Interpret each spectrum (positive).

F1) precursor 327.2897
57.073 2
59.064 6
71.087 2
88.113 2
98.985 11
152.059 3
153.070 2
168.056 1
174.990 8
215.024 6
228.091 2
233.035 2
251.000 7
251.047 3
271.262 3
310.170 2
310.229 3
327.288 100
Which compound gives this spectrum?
Tentative composition C20H39O3+. Another ion of the same compound would help confirm this. It comes off at 183 s.

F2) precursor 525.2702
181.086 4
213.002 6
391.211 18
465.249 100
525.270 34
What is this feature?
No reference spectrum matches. Formula candidates: C27H41O10+, score 0.25. Losses from the precursor: C2H4O2 to 465.249. It comes off at 186 s.

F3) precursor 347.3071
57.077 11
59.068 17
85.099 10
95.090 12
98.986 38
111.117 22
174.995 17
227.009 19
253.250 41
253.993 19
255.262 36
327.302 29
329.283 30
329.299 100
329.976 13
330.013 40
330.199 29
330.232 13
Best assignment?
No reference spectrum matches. Formula: undetermined. Losses from the precursor: H2O to 329.299, HF to 327.302. Low-mass fragments fit 111.117 C8H15+. It comes off at 187 s.

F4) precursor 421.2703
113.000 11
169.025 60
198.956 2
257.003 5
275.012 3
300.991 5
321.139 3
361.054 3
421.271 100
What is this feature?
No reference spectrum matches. Formula candidates: C21H42O6P+, score 0.09. It comes off at 194 s.

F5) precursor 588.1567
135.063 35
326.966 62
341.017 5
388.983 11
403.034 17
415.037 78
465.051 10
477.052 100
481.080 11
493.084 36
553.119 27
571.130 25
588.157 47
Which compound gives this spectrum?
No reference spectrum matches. Formula: undetermined. Losses from the precursor: NH3 to 571.130, H2O + NH3 to 553.119. It comes off at 218 s.

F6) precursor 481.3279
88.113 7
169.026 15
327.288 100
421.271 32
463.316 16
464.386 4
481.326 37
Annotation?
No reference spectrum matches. Formula: undetermined. Losses from the precursor: H2O to 463.316. Low-mass fragments fit 88.113 C5H14N+. It comes off at 223 s.

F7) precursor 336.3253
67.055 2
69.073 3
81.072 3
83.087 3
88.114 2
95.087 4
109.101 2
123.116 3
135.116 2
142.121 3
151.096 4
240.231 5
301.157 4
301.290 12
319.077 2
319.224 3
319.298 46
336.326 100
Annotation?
A weak lead: FA 22:2 amide, C22H41NO, [M+H]+. Confidence 0.58. It comes off at 225 s.
Peak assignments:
- 67.055 C5H7+
- 83.087 C6H11+
- 109.101 C8H13+
- 123.116 C9H15+
- 135.116 C10H15+
- 240.231 C15H30NO+ (C7H12 lost)
- 301.290 C22H37+ (H2O + NH3 lost)
- 319.298 C22H39O+ (NH3 lost)
- 336.326 C22H42NO+ (precursor)

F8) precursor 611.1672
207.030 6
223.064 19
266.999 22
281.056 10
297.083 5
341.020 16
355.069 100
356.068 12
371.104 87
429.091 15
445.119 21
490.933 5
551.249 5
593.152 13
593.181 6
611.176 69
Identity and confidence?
Likely siloxane background ion. Confidence 0.95. It comes off at 230 s.

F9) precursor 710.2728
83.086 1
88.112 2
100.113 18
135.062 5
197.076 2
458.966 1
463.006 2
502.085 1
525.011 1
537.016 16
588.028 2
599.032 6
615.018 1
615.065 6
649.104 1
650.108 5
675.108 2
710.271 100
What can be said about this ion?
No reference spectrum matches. Formula: undetermined. Low-mass fragments fit 100.113 C6H14N+, 88.112 C5H14N+, 83.086 C6H11+. It comes off at 231 s.

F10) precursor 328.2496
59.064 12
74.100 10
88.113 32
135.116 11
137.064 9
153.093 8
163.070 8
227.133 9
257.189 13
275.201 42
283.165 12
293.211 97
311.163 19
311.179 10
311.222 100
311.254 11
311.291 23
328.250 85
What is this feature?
Tentative composition C18H34NO4+. Confidence 0.79. It comes off at 243 s.
Peak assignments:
- 135.116 C10H15+
- 257.189 C18H25O+ (H9NO3 lost)
- 275.201 C18H27O2+ (2 H2O + NH3 lost)
- 293.211 C18H29O3+ (H2O + NH3 lost)
- 311.222 C18H31O4+ (NH3 lost)
- 328.250 C18H34NO4+ (precursor)

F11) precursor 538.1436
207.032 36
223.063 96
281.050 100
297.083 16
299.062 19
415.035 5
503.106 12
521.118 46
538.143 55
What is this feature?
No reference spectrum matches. Formula: undetermined. Losses from the precursor: NH3 to 521.118, H2O + NH3 to 503.106. It comes off at 262 s.

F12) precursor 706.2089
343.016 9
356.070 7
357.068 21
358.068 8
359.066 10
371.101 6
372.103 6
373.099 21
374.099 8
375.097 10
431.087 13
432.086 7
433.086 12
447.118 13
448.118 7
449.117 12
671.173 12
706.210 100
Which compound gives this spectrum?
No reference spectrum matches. Formula: undetermined. Losses from the precursor: H2O + NH3 to 671.173. It comes off at 279 s.

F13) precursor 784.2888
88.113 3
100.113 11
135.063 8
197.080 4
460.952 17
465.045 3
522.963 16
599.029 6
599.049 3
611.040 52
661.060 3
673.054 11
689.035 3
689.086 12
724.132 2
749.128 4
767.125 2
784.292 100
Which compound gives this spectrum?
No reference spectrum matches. Formula: undetermined. Low-mass fragments fit 100.113 C6H14N+, 88.113 C5H14N+. It comes off at 286 s.

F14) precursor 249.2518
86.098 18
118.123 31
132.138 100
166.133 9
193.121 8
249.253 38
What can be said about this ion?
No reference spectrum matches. Formula: undetermined. Low-mass fragments fit 132.138 C7H18NO+, 118.123 C6H16NO+. It comes off at 292 s.

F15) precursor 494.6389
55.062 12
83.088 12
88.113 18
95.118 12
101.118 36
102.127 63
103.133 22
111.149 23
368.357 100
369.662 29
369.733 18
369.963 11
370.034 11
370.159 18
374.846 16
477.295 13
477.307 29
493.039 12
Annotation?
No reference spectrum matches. Formula: undetermined. Low-mass fragments fit 102.127 C6H16N+, 88.113 C5H14N+. It comes off at 319 s.

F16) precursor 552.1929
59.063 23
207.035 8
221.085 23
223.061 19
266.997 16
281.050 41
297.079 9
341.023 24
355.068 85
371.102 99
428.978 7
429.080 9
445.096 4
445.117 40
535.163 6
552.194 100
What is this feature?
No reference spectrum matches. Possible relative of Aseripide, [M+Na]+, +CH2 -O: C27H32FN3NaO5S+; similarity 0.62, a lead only. Formula: undetermined. It comes off at 319 s.

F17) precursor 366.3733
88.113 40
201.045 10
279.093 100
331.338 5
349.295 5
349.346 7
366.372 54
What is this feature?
Tentative composition C24H48NO+. It comes off at 322 s.

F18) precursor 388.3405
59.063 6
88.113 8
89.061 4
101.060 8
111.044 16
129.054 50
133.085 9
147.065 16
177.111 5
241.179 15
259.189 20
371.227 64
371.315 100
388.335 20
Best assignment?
[M+NH4]+ of C22H42O4, probably Di(2-ethylhexyl) adipate, CCCCC(CC)COC(=O)CCCCC(=O)OCC(CC)CCCC. Class: Fatty Acyls. Confidence 0.81. It comes off at 335 s.
Peak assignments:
- 101.060 C5H9O2+
- 111.044 C6H7O2+
- 129.054 C6H9O3+
- 147.065 C6H11O4+
- 259.189 C14H27O4+ from *OC(=O)CCCCC(=O)OCC(CC)CCCC
- 371.315 C22H43O4+ (NH3 lost)
Structure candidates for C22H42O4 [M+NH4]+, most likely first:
- 81% Di(2-ethylhexyl) adipate, CCCCC(CC)COC(=O)CCCCC(=O)OCC(CC)CCCC
- 7% Dioctyl adipate, CCCCCCCCOC(=O)CCCCC(=O)OCCCCCCCC
- 12% not listed

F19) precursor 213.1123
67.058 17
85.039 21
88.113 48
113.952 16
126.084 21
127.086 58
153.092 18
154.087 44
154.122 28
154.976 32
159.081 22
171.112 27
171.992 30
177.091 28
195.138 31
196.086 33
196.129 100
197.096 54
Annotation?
Tentative composition C12H13N4+. The call may need more than this one scan. It comes off at 340 s.

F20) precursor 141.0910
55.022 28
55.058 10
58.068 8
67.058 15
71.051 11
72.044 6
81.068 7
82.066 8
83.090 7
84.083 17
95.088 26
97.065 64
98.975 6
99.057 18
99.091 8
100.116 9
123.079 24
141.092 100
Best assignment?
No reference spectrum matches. Formula: undetermined. Low-mass fragments fit 82.066 C5H8N+, 72.044 C3H6NO+. It comes off at 342 s.

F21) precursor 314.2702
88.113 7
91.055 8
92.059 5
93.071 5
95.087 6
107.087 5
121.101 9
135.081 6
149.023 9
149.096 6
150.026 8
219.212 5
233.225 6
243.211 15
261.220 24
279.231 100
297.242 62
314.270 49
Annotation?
Likely formula C18H32O3 ([M+NH4]+, ion C18H36NO3+). Confidence 0.84. It comes off at 344 s.
Peak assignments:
- 91.055 C7H7+
- 93.071 C7H9+
- 95.087 C7H11+
- 121.101 C9H13+
- 135.081 C9H11O+
- 149.096 C10H13O+
- 219.212 C16H27+ (C2H9NO3 lost)
- 233.225 C17H29+ (CH7NO3 lost)
- 243.211 C18H27+ (H9NO3 lost)
- 261.220 C18H29O+ (2 H2O + NH3 lost)
- 279.231 C18H31O2+ (H2O + NH3 lost)
- 297.242 C18H33O3+ (NH3 lost)
- 314.270 C18H36NO3+ (precursor)

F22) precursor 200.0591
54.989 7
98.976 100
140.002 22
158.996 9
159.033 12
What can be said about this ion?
Probably not a sample metabolite as such: calcium adduct ion, CaC7H14NO3+. Confidence 0.58. It comes off at 346 s.

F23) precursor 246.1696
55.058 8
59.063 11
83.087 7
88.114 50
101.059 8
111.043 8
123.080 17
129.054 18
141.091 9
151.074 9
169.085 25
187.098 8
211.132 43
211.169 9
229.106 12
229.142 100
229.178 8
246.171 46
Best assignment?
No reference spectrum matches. Formula: undetermined. Losses from the precursor: NH3 to 229.142, H2O + NH3 to 211.132. Low-mass fragments fit 83.087 C6H11+. It comes off at 353 s.

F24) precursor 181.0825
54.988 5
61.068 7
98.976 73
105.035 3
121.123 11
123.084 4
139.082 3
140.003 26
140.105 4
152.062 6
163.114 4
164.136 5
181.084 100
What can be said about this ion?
Tentative composition C8H14NaO3+. The call may need more than this one scan. It comes off at 357 s.

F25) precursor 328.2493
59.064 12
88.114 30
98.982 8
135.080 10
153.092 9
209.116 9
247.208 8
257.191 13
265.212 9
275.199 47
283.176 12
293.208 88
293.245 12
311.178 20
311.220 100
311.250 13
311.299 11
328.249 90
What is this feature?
Tentative composition C18H34NO4+. It comes off at 358 s.

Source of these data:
Sample: run type: standard; material: standard lipid mix
Dataset: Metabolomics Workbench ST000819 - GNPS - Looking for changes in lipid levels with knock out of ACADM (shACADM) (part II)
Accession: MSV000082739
